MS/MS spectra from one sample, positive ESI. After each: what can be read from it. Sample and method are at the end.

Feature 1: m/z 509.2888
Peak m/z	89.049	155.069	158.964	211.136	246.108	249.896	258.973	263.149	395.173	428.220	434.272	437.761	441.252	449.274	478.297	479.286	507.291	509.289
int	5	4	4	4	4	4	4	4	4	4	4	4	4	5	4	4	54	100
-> Composition C26H46KO7+; not identified further. Another ion of the same compound would help confirm this. It comes off at 14.2 min.

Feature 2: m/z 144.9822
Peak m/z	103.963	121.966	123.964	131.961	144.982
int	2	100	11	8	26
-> Likely inorganic or metal-containing ion. (p = 0.80). It comes off at 14.2 min.

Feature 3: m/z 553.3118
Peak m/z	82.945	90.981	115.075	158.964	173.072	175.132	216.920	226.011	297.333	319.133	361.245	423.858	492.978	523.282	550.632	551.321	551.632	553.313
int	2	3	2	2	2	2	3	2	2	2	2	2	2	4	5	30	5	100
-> Ion formula probably C28H50KO8+. Another ion of the same compound would help confirm this. It comes off at 14.1 min.

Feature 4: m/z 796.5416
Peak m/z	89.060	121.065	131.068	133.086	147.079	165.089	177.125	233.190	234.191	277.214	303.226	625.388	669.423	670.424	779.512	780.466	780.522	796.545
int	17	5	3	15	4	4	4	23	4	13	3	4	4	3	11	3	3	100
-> Tentatively Triton X-100.13, CC(C)(C)CC(C)(C)c1ccc(OCCOCCOCCOCCOCCOCCOCCOCCOCCOCCOCCOCCOCCO)cc1 or a related isomer (C40H74O14, [M+NH4]+). (p = 0.51). It comes off at 14.3 min.
Peaks:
- m/z 779.512 C40H75O14+ (NH3 lost)
- m/z 277.214 C18H29O2+
- m/z 233.190 C16H25O+
- m/z 165.089 C10H13O2+
- m/z 147.079 C10H11O+
- m/z 133.086 C6H13O3+
- m/z 131.068 C6H11O3+
- m/z 121.065 C8H9O+
- m/z 89.060 C4H9O2+
Ranked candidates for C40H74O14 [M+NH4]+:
- Triton X-100.13, CC(C)(C)CC(C)(C)c1ccc(OCCOCCOCCOCCOCCOCCOCCOCCOCCOCCOCCOCCOCCO)cc1: 48%
- CCCCCCCCc1ccc(OCCOCCOCCOCCOCCOCCOCCOCCOCCOCCOCCOCCOCCO)cc1: 11%
- not listed: 41%

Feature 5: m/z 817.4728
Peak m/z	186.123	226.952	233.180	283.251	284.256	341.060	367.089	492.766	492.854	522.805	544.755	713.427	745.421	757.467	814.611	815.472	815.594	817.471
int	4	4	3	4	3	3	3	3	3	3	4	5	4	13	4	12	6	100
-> Ion formula probably C40H74KO14+. Another ion of the same compound would help confirm this. It comes off at 14.5 min.

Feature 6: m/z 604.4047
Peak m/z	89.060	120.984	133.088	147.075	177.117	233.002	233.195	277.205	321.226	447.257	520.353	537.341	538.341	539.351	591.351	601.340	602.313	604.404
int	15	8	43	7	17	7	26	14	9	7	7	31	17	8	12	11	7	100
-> Ion formula probably C28H62NO10S+. This spectrum alone may not be enough to confirm it. (p = 0.61). It comes off at 14.3 min.
Peaks:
- m/z 604.404 C28H62NO10S+ precursor
- m/z 538.341 C26H52NO8S+ (C2H10O2 lost)
- m/z 537.341 C27H53O8S+ (CH9NO2 lost)
- m/z 89.060 C4H9O2+

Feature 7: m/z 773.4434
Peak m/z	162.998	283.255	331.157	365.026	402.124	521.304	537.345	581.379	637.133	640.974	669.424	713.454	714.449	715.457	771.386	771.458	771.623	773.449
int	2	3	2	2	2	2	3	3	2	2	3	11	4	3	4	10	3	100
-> Ion formula probably C41H66NaO12+. This scan alone may not settle the call. It comes off at 14.3 min.

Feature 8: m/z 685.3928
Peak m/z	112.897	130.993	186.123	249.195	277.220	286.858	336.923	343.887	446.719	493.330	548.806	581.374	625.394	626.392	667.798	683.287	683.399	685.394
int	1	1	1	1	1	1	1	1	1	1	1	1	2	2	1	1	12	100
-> Composition C34H62KO11+; not identified further. Another ion of the same compound would help confirm this. It comes off at 14.2 min.

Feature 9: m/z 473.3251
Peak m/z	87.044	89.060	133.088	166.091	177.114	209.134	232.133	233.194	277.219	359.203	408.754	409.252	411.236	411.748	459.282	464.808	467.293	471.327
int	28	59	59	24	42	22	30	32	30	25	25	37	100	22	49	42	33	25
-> Small ions: 89.060 C4H9O2+, 87.044 C4H7O2+. Possible markers: 89.060 (polyethylene glycol unit). No formula scored well. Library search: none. It comes off at 14.5 min.

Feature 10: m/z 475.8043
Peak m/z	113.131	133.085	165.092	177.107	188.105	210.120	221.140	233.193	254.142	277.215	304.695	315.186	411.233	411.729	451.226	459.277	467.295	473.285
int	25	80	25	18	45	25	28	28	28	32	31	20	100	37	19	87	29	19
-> Small ions: 113.131 C8H17+. No formula scored well. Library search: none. It comes off at 14.3 min.

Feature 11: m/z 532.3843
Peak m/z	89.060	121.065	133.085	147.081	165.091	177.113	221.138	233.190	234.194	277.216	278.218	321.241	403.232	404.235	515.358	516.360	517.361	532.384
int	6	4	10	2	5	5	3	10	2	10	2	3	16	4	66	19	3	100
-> Likely CC(C)(C)CC(C)(C)c1ccc(OCCOCCOCCOCCOCCOCCOCCO)cc1 (C28H50O8, [M+NH4]+). Likely class: Benzene and substituted derivatives. (p = 0.76). It comes off at 14.3 min.
Peaks:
- m/z 532.384 C28H54NO8+ precursor
- m/z 515.358 C28H51O8+ (NH3 lost)
- m/z 403.232 C20H35O8+ from *c1ccc(OCCOCCOCCOCCOCCOCCOCCO)cc1
- m/z 277.216 C18H29O2+ from *CCOCCOc1ccc(C(C)(C)CC(C)(C)C)cc1
- m/z 233.190 C16H25O+ from *CCOc1ccc(C(C)(C)CC(C)(C)C)cc1
- m/z 165.091 C10H13O2+
- m/z 121.065 C8H9O+
Ranked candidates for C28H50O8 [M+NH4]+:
- CC(C)(C)CC(C)(C)c1ccc(OCCOCCOCCOCCOCCOCCOCCO)cc1: 76%
- CCCCCC(C)(C)c1ccc(OCCOCCOCCOCCOCCOCCOCCO)cc1: 4%
- not listed: 20%

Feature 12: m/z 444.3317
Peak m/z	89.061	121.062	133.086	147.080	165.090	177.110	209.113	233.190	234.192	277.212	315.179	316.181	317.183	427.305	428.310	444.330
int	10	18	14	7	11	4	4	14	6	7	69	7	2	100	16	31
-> Likely CC(C)(C)CC(C)(C)c1ccc(OCCOCCOCCOCCOCCO)cc1 (C24H42O6, [M+NH4]+). Likely class: Benzene and substituted derivatives. (p = 0.75). It comes off at 14.3 min.
Peaks:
- m/z 444.330 C24H46NO6+ precursor
- m/z 427.305 C24H43O6+ (NH3 lost)
- m/z 315.179 C16H27O6+ from *c1ccc(OCCOCCOCCOCCOCCO)cc1
- m/z 233.190 C16H25O+ from *CCOc1ccc(C(C)(C)CC(C)(C)C)cc1
- m/z 165.090 C10H13O2+
- m/z 147.080 C10H11O+
Ranked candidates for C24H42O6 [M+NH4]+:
- CC(C)(C)CC(C)(C)c1ccc(OCCOCCOCCOCCOCCO)cc1: 75%
- CCCCCC(C)(C)c1ccc(OCCOCCOCCOCCOCCO)cc1: 5%
- not listed: 20%

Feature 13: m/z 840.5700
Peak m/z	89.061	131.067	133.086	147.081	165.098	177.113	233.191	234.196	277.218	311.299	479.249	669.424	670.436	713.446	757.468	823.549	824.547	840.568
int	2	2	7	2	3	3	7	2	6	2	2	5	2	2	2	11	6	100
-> Composition C42H82NO15+; not identified further. This scan alone may not settle the call. (p = 0.92). It comes off at 14.4 min.
Peaks:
- m/z 840.568 C42H82NO15+ precursor
- m/z 670.436 C32H64NO13+
- m/z 479.249 C22H39O11+
- m/z 277.218 C18H29O2+
- m/z 233.191 C16H25O+
- m/z 177.113 C8H17O4+
- m/z 147.081 C10H11O+
- m/z 133.086 C6H13O3+
- m/z 89.061 C4H9O2+

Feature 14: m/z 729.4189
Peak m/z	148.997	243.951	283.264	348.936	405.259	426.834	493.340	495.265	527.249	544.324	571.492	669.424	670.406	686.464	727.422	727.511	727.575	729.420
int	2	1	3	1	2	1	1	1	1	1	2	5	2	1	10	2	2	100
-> Composition C36H66KO12+; not identified further. Another ion of the same compound would help confirm this. It comes off at 14.3 min.

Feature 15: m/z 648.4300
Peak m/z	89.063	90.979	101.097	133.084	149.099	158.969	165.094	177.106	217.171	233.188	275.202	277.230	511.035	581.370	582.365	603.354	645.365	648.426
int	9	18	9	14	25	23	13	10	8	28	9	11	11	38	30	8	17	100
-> Ion formula probably C33H62NO11+. This spectrum alone may not be enough to confirm it. It comes off at 14.1 min.

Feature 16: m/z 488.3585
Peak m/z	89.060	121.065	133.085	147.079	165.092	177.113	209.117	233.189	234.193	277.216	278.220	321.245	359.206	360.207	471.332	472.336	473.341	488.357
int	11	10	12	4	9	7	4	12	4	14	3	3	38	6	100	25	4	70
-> Likely CC(C)(C)CC(C)(C)c1ccc(OCCOCCOCCOCCOCCOCCO)cc1 (C26H46O7, [M+NH4]+). Likely class: Benzene and substituted derivatives. (p = 0.77). It comes off at 14.2 min.
Peaks:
- m/z 488.357 C26H50NO7+ precursor
- m/z 471.332 C26H47O7+ (NH3 lost)
- m/z 359.206 C18H31O7+ from *c1ccc(OCCOCCOCCOCCOCCOCCO)cc1
- m/z 233.189 C16H25O+ from *CCOc1ccc(C(C)(C)CC(C)(C)C)cc1
- m/z 165.092 C10H13O2+
- m/z 121.065 C8H9O+
Ranked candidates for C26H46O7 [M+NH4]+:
- CC(C)(C)CC(C)(C)c1ccc(OCCOCCOCCOCCOCCOCCO)cc1: 77%
- not listed: 23%

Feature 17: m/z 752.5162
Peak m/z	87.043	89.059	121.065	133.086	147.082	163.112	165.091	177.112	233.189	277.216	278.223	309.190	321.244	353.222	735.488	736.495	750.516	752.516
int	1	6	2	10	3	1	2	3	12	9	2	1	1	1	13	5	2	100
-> Tentatively CC(C)(C)CC(C)(C)c1ccc(OCCOCCOCCOCCOCCOCCOCCOCCOCCOCCOCCOCCO)cc1 or a related isomer (C38H70O13, [M+NH4]+). (p = 0.52). It comes off at 14.3 min.
Peaks:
- m/z 752.516 C38H74NO13+ precursor
- m/z 735.488 C38H71O13+ (NH3 lost)
- m/z 353.222 C27H29+
- m/z 309.190 C14H29O7+
- m/z 277.216 C18H29O2+
- m/z 233.189 C16H25O+
- m/z 177.112 C8H17O4+
- m/z 165.091 C10H13O2+
- m/z 163.112 C11H15O+
- m/z 133.086 C6H13O3+
- m/z 121.065 C8H9O+
- m/z 89.059 C4H9O2+
- m/z 87.043 C4H7O2+
Ranked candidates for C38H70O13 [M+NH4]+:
- CC(C)(C)CC(C)(C)c1ccc(OCCOCCOCCOCCOCCOCCOCCOCCOCCOCCOCCOCCO)cc1: 29%
- CCCCCCCCc1ccc(OCCOCCOCCOCCOCCOCCOCCOCCOCCOCCOCCOCCO)cc1: 7%
- not listed: 64%

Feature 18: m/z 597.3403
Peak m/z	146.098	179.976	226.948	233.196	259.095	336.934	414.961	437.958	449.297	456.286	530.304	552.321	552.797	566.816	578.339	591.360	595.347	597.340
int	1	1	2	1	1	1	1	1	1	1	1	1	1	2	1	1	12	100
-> Composition C30H54KO9+; not identified further. Another ion of the same compound would help confirm this. It comes off at 14.4 min.

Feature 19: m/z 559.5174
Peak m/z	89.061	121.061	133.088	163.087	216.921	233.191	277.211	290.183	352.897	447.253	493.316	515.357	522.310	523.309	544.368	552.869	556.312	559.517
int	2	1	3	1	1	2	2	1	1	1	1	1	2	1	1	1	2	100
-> Composition C34H68N2NaO2+; not identified further. Another ion of the same compound would help confirm this. It comes off at 14.3 min.

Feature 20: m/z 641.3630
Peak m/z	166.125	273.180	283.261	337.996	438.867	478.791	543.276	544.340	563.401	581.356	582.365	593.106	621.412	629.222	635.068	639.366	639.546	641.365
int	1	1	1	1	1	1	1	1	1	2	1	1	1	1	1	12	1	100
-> Composition C32H58KO10+; not identified further. Another ion of the same compound would help confirm this. It comes off at 14.0 min.

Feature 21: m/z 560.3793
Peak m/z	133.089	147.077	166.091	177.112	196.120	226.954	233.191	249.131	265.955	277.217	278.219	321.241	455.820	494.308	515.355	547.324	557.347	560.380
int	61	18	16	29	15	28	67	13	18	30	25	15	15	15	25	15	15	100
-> Ion formula probably C29H54NO9+. This spectrum alone may not be enough to confirm it. (p = 0.73). It comes off at 14.0 min.
Peaks:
- m/z 560.380 C29H54NO9+ precursor
- m/z 515.355 C28H51O8+ (CH3NO lost)
- m/z 494.308 C27H44NO7+ (C2H10O2 lost)
- m/z 321.241 C20H33O3+
- m/z 277.217 C18H29O2+
- m/z 249.131 C11H21O6+
- m/z 233.191 C16H25O+
- m/z 177.112 C8H17O4+

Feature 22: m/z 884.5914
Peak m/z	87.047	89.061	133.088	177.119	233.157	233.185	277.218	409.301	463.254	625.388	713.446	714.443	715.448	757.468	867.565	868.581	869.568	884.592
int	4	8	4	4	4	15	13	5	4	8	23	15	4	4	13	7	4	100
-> Mass differences fit NH3 to 867.565. Small ions: 89.061 C4H9O2+. Possible markers: 89.061 (polyethylene glycol unit). No formula scored well. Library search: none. It comes off at 14.1 min.

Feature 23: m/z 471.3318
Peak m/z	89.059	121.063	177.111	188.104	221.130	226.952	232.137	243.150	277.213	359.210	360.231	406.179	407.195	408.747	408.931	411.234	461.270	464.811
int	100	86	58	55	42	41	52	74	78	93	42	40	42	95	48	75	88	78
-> Ion formula probably C26H47O7+. Another ion of the same compound would help confirm this. Much of the strong signal is not assigned to this ion. It comes off at 14.5 min.

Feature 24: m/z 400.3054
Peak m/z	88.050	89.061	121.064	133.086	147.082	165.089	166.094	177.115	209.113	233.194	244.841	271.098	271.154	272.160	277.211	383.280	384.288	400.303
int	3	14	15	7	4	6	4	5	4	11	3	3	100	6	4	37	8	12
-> Tentatively Triton X-45(n=4), CC(C)(C)CC(C)(C)c1ccc(OCCOCCOCCOCCO)cc1 (C22H38O5, [M+NH4]+). Likely class: Benzene and substituted derivatives. (p = 0.66). It comes off at 14.5 min.
Peaks:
- m/z 400.303 C22H42NO5+ precursor
- m/z 383.280 C22H39O5+ (NH3 lost)
- m/z 271.154 C14H23O5+
- m/z 165.089 C10H13O2+
- m/z 121.064 C8H9O+
Ranked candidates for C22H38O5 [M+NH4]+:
- Triton X-45(n=4), CC(C)(C)CC(C)(C)c1ccc(OCCOCCOCCOCCO)cc1: 66%
- CCCCCC(C)(C)c1ccc(OCCOCCOCCOCCO)cc1: 3%
- not listed: 31%

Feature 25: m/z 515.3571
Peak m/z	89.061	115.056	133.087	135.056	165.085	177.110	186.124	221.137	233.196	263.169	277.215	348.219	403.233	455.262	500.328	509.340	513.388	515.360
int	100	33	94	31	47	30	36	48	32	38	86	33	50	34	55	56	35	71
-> Ion formula probably C28H51O8+. Much of the strong signal is not assigned to this ion. It comes off at 14.4 min.

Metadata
Species: Citrus sinensis
Instrument: maXis 4G
Study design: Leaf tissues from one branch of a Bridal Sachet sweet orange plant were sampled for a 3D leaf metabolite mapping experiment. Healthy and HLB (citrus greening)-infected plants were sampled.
Material: leaf
Extract: ethanol (100%)
Data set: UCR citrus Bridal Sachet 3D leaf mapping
Keywords: citrus, orange, HLB, greening, leaf
MassIVE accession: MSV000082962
